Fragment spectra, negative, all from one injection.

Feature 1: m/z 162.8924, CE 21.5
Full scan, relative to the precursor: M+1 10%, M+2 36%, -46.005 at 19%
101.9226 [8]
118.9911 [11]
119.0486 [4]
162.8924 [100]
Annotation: Reads as inorganic or metal-containing ion. A better scan would help confirm this. Estimated probability 0.78. Retention time: 32.2 min.

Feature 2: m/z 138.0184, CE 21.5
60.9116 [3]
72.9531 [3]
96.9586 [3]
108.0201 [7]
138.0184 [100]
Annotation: Reads as inorganic or metal-containing ion. Estimated probability 0.65. Retention time: 32.2 min.

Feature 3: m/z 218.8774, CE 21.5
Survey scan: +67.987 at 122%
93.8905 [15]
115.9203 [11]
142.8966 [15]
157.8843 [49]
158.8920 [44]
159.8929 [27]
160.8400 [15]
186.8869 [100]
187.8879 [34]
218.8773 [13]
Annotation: Reads as inorganic or metal-containing ion. Estimated probability 0.80. Retention time: 32.2 min.

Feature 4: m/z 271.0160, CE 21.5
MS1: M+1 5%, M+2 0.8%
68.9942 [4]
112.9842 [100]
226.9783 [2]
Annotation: Reads as inorganic or metal-containing ion. Estimated probability 0.80. Retention time: 32.2 min.

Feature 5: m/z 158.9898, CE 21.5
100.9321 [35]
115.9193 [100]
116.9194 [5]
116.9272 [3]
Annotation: Reads as inorganic or metal-containing ion. Estimated probability 0.80. The spectrum may be mixed. Retention time: 32.2 min.

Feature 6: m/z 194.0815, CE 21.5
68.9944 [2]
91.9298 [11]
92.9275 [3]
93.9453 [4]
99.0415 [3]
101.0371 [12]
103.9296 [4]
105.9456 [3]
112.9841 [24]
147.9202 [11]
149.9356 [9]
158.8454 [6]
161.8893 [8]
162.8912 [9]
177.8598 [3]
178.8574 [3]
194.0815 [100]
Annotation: Reads as inorganic or metal-containing ion. A better scan would help confirm this. Estimated probability 0.78. The spectrum may be mixed. Retention time: 32.2 min.

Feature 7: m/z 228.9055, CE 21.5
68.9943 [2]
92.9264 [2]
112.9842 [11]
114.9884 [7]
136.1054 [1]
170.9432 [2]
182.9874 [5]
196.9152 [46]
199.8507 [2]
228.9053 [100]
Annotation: Reads as inorganic or metal-containing ion. Estimated probability 0.80. Retention time: 32.2 min.

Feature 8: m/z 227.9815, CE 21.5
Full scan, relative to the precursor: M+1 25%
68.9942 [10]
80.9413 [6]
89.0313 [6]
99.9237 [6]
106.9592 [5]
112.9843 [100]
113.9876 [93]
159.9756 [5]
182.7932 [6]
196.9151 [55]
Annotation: Reads as inorganic or metal-containing ion. Estimated probability 0.80. Retention time: 32.2 min.

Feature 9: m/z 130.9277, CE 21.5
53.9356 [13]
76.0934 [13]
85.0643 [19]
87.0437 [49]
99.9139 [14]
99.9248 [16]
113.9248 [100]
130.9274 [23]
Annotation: Reads as inorganic or metal-containing ion. Estimated probability 0.80. Retention time: 32.2 min.

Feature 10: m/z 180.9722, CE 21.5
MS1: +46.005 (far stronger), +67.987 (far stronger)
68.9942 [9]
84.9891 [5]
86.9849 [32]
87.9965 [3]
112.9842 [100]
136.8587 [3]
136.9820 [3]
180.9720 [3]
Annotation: Reads as inorganic or metal-containing ion. Estimated probability 0.80. Retention time: 32.2 min.

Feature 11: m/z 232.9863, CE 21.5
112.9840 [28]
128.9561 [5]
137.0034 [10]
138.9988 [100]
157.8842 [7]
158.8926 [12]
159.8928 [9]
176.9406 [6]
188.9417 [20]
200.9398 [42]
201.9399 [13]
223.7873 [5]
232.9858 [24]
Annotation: Reads as inorganic or metal-containing ion. Estimated probability 0.80. The spectrum may be mixed. Retention time: 32.2 min.

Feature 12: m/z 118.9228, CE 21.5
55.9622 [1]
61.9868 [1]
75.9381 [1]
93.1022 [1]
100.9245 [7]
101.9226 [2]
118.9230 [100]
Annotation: Reads as inorganic or metal-containing ion. Estimated probability 0.65. Retention time: 32.2 min.

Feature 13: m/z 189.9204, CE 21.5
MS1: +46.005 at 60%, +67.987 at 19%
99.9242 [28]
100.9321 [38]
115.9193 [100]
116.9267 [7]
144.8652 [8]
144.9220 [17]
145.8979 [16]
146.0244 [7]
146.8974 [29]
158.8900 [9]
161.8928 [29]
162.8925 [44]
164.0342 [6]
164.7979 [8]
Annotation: Reads as inorganic or metal-containing ion. Estimated probability 0.80. Retention time: 32.2 min.

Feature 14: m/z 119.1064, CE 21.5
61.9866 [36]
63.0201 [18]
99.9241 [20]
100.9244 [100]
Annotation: Reads as inorganic or metal-containing ion. A better scan would help confirm this. Estimated probability 0.78. The spectrum may be mixed. Retention time: 32.3 min.

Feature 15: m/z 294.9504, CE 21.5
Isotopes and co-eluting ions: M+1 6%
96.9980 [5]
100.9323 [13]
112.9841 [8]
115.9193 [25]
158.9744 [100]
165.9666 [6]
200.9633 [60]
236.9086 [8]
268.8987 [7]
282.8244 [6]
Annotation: Reads as inorganic or metal-containing ion. Estimated probability 0.80. Retention time: 32.3 min.

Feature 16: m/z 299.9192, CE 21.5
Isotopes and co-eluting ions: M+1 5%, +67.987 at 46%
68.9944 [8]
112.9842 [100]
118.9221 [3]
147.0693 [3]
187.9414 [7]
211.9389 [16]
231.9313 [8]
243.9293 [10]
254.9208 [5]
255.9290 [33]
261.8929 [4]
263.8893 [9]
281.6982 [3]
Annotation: Reads as inorganic or metal-containing ion. Estimated probability 0.80. Retention time: 32.3 min.

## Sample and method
Source: Solanum lycopersicum
Acquired on: Thermo Q Exactive Plus Orbitrap
Sample metadata: method: C30 reversed phase, negative mode; material: roots; treatment: control (no waterlogging); extract: isopropanol/chloroform/methanol lipid extraction; strain: Moneymaker; chromatography: Reversed phase; Thermo Accucore C30 (150 x 2.1mm,2.6um)
Dataset: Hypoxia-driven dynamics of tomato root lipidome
